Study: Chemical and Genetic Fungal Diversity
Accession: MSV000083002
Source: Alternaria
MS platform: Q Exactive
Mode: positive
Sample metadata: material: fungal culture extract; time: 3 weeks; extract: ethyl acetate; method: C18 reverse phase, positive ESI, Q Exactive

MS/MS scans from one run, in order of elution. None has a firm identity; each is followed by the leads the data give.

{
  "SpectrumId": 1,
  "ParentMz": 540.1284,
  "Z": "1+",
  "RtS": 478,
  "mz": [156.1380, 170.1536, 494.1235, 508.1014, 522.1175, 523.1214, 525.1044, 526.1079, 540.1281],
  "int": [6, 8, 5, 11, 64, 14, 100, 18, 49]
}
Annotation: Tentatively Fredericamycin A, CC=CC=Cc1cc2cc3c(c(O)c2c(=O)[nH]1)C1(CC3)C(O)=c2c(=O)c3c(=O)cc(OC)c(=O)c=3c(=O)c2=C1O or a related isomer (C30H21NO9, [M+H]+). Class: Isoquinolines and derivatives. Estimated probability 0.52.
Structure candidates for C30H21NO9 [M+H]+, most likely first: Fredericamycin A, CC=CC=Cc1cc2cc3c(c(O)c2c(=O)[nH]1)C1(CC3)C(O)=c2c(=O)c3c(=O)cc(OC)c(=O)c=3c(=O)c2=C1O (0.30) | CC=CC=Cc1cc2cc3c(c(O)c2c(=O)[nH]1)CC1(C3)C(O)=c2c(=O)c3c(=O)cc(OC)c(=O)c=3c(=O)c2=C1O (0.06) | other (0.64)
Annotated peaks: 540.1281 C30H22NO9+ (precursor) | 525.1044 C29H19NO9+• | 522.1175 C30H20NO8+ (H2O lost) | 508.1014 C29H18NO8+ (CH4O lost) | 494.1235 C29H20NO7+ (CH2O2 lost)

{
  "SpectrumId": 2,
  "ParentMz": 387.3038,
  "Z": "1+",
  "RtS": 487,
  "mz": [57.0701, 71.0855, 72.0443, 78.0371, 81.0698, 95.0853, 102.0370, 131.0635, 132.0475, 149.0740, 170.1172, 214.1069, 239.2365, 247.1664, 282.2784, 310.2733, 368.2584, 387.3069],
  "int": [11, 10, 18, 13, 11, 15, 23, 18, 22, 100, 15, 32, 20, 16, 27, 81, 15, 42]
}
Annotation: C21H43N2O2S+; most likely C21H42N2O2S as [M+H]+. No structure assigned. Estimated probability 0.80.
Structure candidates for C21H42N2O2S [M+H]+, most likely first: CCCCCCCCCCCCCCCC(=O)NCCC(=O)NCCS (in silico) (0.14) | other (0.86)
Annotated peaks: 387.3069 C21H43N2O2S+ (precursor) | 310.2733 C19H36NO2+ (C2H7NS lost) | 282.2784 C18H36NO+ | 239.2365 C16H31O+ | 170.1172 C9H16NO2+ | 149.0740 C5H13N2OS+ | 132.0475 C5H10NOS+ | 131.0635 C5H11N2S+ | 102.0370 C4H8NS+ | 95.0853 C7H11+ | 81.0698 C6H9+ | 78.0371 C2H8NS+ | 72.0443 C3H6NO+ | 71.0855 C5H11+ | 57.0701 C4H9+

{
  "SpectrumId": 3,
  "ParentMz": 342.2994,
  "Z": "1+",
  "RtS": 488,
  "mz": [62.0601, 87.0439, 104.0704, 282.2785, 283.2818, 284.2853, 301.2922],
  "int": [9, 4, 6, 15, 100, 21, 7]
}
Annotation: Best ion formula, uncertain: C20H40NO3+. Much of the strong signal is not assigned to this ion.

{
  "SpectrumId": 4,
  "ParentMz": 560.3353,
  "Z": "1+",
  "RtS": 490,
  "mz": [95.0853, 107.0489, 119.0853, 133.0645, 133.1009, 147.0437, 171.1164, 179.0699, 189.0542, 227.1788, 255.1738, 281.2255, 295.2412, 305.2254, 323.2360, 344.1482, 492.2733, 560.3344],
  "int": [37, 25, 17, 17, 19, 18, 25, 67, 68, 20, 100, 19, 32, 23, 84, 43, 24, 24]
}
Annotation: Best ion formula, uncertain: C35H46NO5+. This scan alone may not settle the call. Estimated probability 0.75.
Annotated peaks: 560.3344 C35H46NO5+ (precursor) | 492.2733 C30H38NO5+ (C5H8 lost) | 344.1482 C19H22NO5+ | 323.2360 C23H31O+ | 305.2254 C23H29+ | 295.2412 C22H31+ | 281.2255 C21H29+ | 255.1738 C18H23O+ | 227.1788 C17H23+ | 189.0542 C11H9O3+ | 179.0699 C10H11O3+ | 171.1164 C13H15+ | 147.0437 C9H7O2+ | 133.1009 C10H13+ | 133.0645 C9H9O+ | 119.0853 C9H11+ | 107.0489 C7H7O+ | 95.0853 C7H11+

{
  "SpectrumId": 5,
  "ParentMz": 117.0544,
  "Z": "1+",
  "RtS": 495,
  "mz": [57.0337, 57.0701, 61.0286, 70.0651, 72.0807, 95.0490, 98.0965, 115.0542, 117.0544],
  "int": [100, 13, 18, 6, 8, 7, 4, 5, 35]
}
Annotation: C5H9O3+; most likely C5H8O3 as [M+H]+. No structure assigned. This scan alone may not settle the call. Estimated probability 0.79.
Annotated peaks: 117.0544 C5H9O3+ (precursor) | 61.0286 C2H5O2+ (C3H4O lost) | 57.0337 C3H5O+ (C2H4O2 lost)

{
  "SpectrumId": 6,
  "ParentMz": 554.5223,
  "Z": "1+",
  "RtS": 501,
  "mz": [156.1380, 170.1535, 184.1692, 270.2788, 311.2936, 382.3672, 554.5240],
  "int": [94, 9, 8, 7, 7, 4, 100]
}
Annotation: Low-mass fragments fit 170.1535 C10H20NO+, 156.1380 C9H18NO+.

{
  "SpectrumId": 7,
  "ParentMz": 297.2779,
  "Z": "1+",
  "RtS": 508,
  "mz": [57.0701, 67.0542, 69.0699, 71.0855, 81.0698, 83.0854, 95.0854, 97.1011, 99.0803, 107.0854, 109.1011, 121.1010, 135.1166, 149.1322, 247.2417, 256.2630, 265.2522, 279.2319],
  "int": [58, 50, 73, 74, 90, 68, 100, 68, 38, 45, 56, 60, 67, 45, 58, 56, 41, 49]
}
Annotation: A weak lead: FA 18:1 methyl ester, C19H36O2, [M+H]+. Estimated probability 0.64.
Annotated peaks: 265.2522 C18H33O+ (CH4O lost) | 247.2417 C18H31+ (CH6O2 lost) | 149.1322 C11H17+ | 135.1166 C10H15+ | 109.1011 C8H13+ | 107.0854 C8H11+ | 99.0803 C6H11O+ | 97.1011 C7H13+ | 95.0854 C7H11+ | 83.0854 C6H11+ | 81.0698 C6H9+ | 71.0855 C5H11+ | 69.0699 C5H9+ | 67.0542 C5H7+ | 57.0701 C4H9+

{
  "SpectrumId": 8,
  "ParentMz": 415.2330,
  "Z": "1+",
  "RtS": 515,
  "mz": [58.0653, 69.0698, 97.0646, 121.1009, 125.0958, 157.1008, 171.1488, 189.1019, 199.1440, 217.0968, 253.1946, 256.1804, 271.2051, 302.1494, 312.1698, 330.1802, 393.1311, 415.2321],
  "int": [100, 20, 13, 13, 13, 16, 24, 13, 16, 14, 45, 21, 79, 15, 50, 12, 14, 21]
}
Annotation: Tentatively Tentoxin, CC(C)CC1NC(=O)C(C)N(C)C(=O)CNC(=O)C(=Cc2ccccc2)N(C)C1=O or a related isomer (C22H30N4O4, [M+H]+). Class: Carboxylic acids and derivatives. This scan alone may not settle the call. Estimated probability 0.67.
Structure candidates for C22H30N4O4 [M+H]+, most likely first: Tentoxin, CC(C)CC1NC(=O)C(C)N(C)C(=O)CNC(=O)C(=Cc2ccccc2)N(C)C1=O (0.67) | CC(C)CC1NC(=O)C(=Cc2ccccc2)N(C)C(=O)CNC(=O)C(C)N(C)C1=O (0.03) | CC(C)CC1NC(=O)CNC(=O)C(=Cc2ccccc2)N(C)C(=O)C(C)N(C)C1=O (0.03) | other (0.27)
Annotated peaks: 415.2321 C22H31N4O4+ (precursor) | 330.1802 C18H24N3O3+ (C4H7NO lost) | 312.1698 C18H22N3O2+ | 302.1494 C16H20N3O3+ | 271.2051 C19H27O+ | 256.1804 C16H22N3+ | 253.1946 C19H25+ | 217.0968 C12H13N2O2+ | 199.1440 C10H19N2O2+ | 189.1019 C11H13N2O+ | 171.1488 C9H19N2O+ | 157.1008 C12H13+ | 125.0958 C8H13O+ | 97.0646 C6H9O+ | 69.0698 C5H9+ | 58.0653 C3H8N+

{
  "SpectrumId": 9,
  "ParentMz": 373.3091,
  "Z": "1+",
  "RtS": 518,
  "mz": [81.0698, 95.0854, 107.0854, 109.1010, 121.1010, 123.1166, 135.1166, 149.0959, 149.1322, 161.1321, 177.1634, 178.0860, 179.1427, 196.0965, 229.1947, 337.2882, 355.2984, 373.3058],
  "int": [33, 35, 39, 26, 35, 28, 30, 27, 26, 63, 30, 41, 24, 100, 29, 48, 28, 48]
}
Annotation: C25H41O2+; most likely C25H40O2 as [M+H]+. No structure assigned. Estimated probability 0.74.
Annotated peaks: 373.3058 C25H41O2+ (precursor) | 355.2984 C25H39O+ (H2O lost) | 337.2882 C25H37+ (2 H2O lost) | 229.1947 C17H25+ | 179.1427 C12H19O+ | 177.1634 C13H21+ | 161.1321 C12H17+ | 149.1322 C11H17+ | 149.0959 C10H13O+ | 135.1166 C10H15+ | 123.1166 C9H15+ | 109.1010 C8H13+ | 107.0854 C8H11+ | 95.0854 C7H11+ | 81.0698 C6H9+

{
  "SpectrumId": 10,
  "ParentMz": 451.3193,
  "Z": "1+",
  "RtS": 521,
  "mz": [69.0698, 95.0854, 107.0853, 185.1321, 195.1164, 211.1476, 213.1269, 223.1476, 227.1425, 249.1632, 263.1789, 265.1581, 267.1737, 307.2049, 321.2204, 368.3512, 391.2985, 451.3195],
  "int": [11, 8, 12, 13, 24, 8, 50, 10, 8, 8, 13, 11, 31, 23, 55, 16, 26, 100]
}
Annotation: Best ion formula, uncertain: C30H43O3+. Estimated probability 0.73.
Annotated peaks: 451.3195 C30H43O3+ (precursor) | 391.2985 C28H39O+ (C2H4O2 lost) | 321.2204 C23H29O+ | 307.2049 C22H27O+ | 267.1737 C19H23O+ | 265.1581 C19H21O+ | 263.1789 C20H23+ | 249.1632 C19H21+ | 227.1425 C16H19O+ | 223.1476 C17H19+ | 213.1269 C15H17O+ | 211.1476 C16H19+ | 195.1164 C15H15+ | 185.1321 C14H17+ | 107.0853 C8H11+ | 95.0854 C7H11+ | 69.0698 C5H9+

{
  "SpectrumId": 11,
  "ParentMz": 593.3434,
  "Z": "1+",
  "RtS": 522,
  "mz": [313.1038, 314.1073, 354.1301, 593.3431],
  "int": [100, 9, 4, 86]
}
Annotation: C34H50NaO7+; most likely C34H50O7 as [M+Na]+. No structure assigned. Estimated probability 0.82.
Annotated peaks: 593.3431 C34H50NaO7+ (precursor) | 313.1038 C16H18NaO5+

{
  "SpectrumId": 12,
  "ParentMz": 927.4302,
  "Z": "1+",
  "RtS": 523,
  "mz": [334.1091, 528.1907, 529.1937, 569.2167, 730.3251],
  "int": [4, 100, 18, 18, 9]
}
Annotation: Best ion formula, uncertain: C44H72KO18+. This ion alone may not settle the call.

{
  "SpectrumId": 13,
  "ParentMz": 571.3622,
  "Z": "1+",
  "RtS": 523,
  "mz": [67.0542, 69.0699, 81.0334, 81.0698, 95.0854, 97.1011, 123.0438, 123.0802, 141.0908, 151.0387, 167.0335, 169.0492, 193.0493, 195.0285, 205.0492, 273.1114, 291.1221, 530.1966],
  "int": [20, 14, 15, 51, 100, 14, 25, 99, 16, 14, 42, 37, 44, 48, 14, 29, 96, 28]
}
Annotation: C34H51O7+; most likely C34H50O7 as [M+H]+. No structure assigned. Estimated probability 0.74.
Annotated peaks: 291.1221 C16H19O5+ | 273.1114 C16H17O4+ | 205.0492 C11H9O4+ | 195.0285 C9H7O5+ | 193.0493 C10H9O4+ | 169.0492 C8H9O4+ | 167.0335 C8H7O4+ | 151.0387 C8H7O3+ | 141.0908 C8H13O2+ | 123.0802 C8H11O+ | 123.0438 C7H7O2+ | 97.1011 C7H13+ | 95.0854 C7H11+ | 81.0698 C6H9+ | 81.0334 C5H5O+ | 69.0699 C5H9+ | 67.0542 C5H7+

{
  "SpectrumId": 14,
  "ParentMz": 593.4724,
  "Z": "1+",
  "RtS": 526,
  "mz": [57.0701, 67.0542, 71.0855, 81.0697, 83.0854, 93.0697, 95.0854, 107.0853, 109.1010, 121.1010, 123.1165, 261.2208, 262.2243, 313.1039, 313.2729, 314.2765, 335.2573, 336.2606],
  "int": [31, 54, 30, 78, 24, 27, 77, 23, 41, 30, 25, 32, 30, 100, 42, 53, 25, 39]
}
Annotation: Low-mass fragments fit 123.1165 C9H15+, 109.1010 C8H13+, 107.0853 C8H11+, 95.0854 C7H11+, 93.0697 C7H9+, 83.0854 C6H11+, 81.0697 C6H9+, 71.0855 C5H11+, 67.0542 C5H7+, 57.0701 C4H9+.

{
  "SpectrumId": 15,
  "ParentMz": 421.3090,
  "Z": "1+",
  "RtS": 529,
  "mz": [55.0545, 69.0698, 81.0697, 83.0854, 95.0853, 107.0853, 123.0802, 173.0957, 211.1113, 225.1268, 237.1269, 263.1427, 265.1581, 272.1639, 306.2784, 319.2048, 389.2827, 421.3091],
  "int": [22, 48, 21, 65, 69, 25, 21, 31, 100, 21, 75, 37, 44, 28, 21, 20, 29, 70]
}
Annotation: Best ion formula, uncertain: C29H41O2+. Estimated probability 0.50.
Structure candidates for C29H44O4 [M+H-2H2O]+, most likely first: COC1C2=CC(=O)CCC2(C)C2CCC3(C)C(=C2C1O)C(O)CC3C(C)C=CC(C)C(C)C (0.26) | other (0.74)
Annotated peaks: 421.3091 C29H41O2+ (precursor) | 389.2827 C28H37O+ (CH4O lost) | 319.2048 C23H27O+ | 265.1581 C19H21O+ | 263.1427 C19H19O+ | 237.1269 C17H17O+ | 225.1268 C16H17O+ | 211.1113 C15H15O+ | 173.0957 C12H13O+ | 123.0802 C8H11O+ | 107.0853 C8H11+ | 95.0853 C7H11+ | 83.0854 C6H11+ | 81.0697 C6H9+ | 69.0698 C5H9+ | 55.0545 C4H7+

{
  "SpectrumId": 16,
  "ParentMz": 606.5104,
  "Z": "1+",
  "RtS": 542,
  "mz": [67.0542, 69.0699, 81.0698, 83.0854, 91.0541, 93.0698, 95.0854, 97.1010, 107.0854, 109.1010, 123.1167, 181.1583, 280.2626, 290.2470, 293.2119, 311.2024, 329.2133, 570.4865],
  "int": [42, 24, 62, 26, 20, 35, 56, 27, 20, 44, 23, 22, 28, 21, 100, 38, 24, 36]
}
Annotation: Best ion formula, uncertain: C37H68NO5+. This scan alone may not settle the call. Estimated probability 0.59.
Annotated peaks: 570.4865 C37H64NO3+ (2 H2O lost) | 290.2470 C19H32NO+ | 280.2626 C18H34NO+ | 181.1583 C12H21O+ | 123.1167 C9H15+ | 109.1010 C8H13+ | 107.0854 C8H11+ | 97.1010 C7H13+ | 95.0854 C7H11+ | 93.0698 C7H9+ | 91.0541 C7H7+ | 83.0854 C6H11+ | 81.0698 C6H9+ | 69.0699 C5H9+ | 67.0542 C5H7+

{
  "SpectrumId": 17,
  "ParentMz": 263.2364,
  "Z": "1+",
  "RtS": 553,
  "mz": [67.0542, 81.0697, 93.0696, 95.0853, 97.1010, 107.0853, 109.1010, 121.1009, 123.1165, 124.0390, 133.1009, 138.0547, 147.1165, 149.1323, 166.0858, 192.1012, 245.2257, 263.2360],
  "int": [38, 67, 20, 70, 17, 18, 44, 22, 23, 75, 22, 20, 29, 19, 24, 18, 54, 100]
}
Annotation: The ion is C18H31O+. Estimated probability 1.00.
Annotated peaks: 263.2360 C18H31O+ (precursor) | 245.2257 C18H29+ (H2O lost) | 149.1323 C11H17+ | 147.1165 C11H15+ | 133.1009 C10H13+ | 123.1165 C9H15+ | 109.1010 C8H13+ | 107.0853 C8H11+ | 97.1010 C7H13+ | 95.0853 C7H11+ | 93.0696 C7H9+ | 81.0697 C6H9+ | 67.0542 C5H7+

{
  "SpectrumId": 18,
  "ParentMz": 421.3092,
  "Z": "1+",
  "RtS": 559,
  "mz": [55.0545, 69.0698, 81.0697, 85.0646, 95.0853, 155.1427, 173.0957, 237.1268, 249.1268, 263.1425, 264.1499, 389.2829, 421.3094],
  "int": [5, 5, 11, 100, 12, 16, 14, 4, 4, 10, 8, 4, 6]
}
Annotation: Best ion formula, uncertain: C29H41O2+. Estimated probability 0.56.
Annotated peaks: 421.3094 C29H41O2+ (precursor) | 389.2829 C28H37O+ (CH4O lost) | 263.1425 C19H19O+ | 249.1268 C18H17O+ | 237.1268 C17H17O+ | 173.0957 C12H13O+ | 155.1427 C10H19O+ | 95.0853 C7H11+ | 85.0646 C5H9O+ | 81.0697 C6H9+ | 69.0698 C5H9+ | 55.0545 C4H7+

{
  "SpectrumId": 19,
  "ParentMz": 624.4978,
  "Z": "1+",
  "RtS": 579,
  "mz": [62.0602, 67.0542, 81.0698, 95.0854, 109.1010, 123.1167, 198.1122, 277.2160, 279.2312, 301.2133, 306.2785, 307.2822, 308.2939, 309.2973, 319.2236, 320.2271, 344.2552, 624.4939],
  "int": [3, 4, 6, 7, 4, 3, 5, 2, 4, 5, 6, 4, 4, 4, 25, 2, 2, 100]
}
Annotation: Low-mass fragments fit 123.1167 C9H15+, 109.1010 C8H13+, 95.0854 C7H11+, 81.0698 C6H9+, 67.0542 C5H7+, 62.0602 C2H8NO+.

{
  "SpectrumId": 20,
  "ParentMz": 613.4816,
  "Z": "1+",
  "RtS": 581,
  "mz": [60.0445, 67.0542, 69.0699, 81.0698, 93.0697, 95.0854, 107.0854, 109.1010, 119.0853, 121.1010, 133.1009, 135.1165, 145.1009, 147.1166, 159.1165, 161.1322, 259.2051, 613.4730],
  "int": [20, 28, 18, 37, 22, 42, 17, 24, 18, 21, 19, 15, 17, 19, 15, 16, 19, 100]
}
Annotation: Low-mass fragments fit 161.1322 C12H17+, 159.1165 C12H15+, 147.1166 C11H15+, 145.1009 C11H13+, 135.1165 C10H15+, 133.1009 C10H13+, 119.0853 C9H11+, 109.1010 C8H13+, 107.0854 C8H11+, 95.0854 C7H11+, 93.0697 C7H9+, 81.0698 C6H9+, 69.0699 C5H9+, 67.0542 C5H7+, 60.0445 C2H6NO+.

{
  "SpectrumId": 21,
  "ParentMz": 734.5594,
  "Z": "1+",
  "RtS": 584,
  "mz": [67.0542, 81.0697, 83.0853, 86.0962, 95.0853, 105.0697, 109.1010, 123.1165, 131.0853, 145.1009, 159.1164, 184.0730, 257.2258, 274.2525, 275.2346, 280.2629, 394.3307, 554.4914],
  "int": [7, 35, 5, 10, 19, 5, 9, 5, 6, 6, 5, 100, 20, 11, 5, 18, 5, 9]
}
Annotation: Low-mass fragments fit 159.1164 C12H15+, 145.1009 C11H13+, 131.0853 C10H11+, 123.1165 C9H15+, 109.1010 C8H13+, 105.0697 C8H9+, 95.0853 C7H11+, 86.0962 C5H12N+, 83.0853 C6H11+, 81.0697 C6H9+, 67.0542 C5H7+.

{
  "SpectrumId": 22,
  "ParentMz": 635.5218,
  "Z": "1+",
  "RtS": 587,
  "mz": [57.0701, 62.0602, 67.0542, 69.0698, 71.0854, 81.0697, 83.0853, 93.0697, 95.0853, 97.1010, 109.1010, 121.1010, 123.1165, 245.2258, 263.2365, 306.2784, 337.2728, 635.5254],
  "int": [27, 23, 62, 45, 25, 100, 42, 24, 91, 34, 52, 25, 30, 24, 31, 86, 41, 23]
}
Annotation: Best ion formula, uncertain: C39H71O6+. This ion alone may not settle the call. Estimated probability 0.63.
Annotated peaks: 635.5254 C39H71O6+ (precursor) | 337.2728 C21H37O3+ | 263.2365 C18H31O+ | 245.2258 C18H29+ | 123.1165 C9H15+ | 109.1010 C8H13+ | 97.1010 C7H13+ | 95.0853 C7H11+ | 93.0697 C7H9+ | 83.0853 C6H11+ | 81.0697 C6H9+ | 71.0854 C5H11+ | 69.0698 C5H9+ | 67.0542 C5H7+ | 57.0701 C4H9+

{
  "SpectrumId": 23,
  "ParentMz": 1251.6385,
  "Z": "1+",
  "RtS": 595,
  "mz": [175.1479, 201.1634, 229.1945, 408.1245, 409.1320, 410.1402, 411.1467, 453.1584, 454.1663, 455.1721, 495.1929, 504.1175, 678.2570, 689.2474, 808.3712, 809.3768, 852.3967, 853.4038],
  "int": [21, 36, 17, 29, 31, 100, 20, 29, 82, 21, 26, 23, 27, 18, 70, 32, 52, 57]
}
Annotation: No confident match or formula.

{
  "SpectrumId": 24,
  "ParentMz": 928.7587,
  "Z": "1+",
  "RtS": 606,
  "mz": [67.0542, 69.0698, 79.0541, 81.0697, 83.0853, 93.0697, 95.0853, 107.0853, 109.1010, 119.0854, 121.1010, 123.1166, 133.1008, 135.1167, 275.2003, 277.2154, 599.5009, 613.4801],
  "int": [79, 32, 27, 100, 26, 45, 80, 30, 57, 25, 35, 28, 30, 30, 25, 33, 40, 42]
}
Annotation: Best ion formula, uncertain: C57H102NO8+.
Annotated peaks: 613.4801 C39H65O5+ | 599.5009 C39H67O4+ | 277.2154 C18H29O2+ | 275.2003 C18H27O2+ | 135.1167 C10H15+ | 133.1008 C10H13+ | 123.1166 C9H15+ | 119.0854 C9H11+ | 109.1010 C8H13+ | 107.0853 C8H11+ | 95.0853 C7H11+ | 93.0697 C7H9+ | 83.0853 C6H11+ | 81.0697 C6H9+ | 79.0541 C6H7+ | 69.0698 C5H9+ | 67.0542 C5H7+

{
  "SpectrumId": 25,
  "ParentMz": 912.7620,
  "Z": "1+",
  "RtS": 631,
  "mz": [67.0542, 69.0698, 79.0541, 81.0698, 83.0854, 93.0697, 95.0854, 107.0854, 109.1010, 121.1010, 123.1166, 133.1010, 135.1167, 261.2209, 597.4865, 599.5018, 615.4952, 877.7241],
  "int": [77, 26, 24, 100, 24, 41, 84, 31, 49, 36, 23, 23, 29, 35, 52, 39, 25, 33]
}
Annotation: Best ion formula, uncertain: C57H102NO7+.
Annotated peaks: 877.7241 C57H97O6+ (H2O + NH3 lost) | 615.4952 C39H67O5+ | 599.5018 C39H67O4+ | 597.4865 C39H65O4+ | 261.2209 C18H29O+ | 135.1167 C10H15+ | 133.1010 C10H13+ | 123.1166 C9H15+ | 109.1010 C8H13+ | 107.0854 C8H11+ | 95.0854 C7H11+ | 93.0697 C7H9+ | 83.0854 C6H11+ | 81.0698 C6H9+ | 79.0541 C6H7+ | 69.0698 C5H9+ | 67.0542 C5H7+
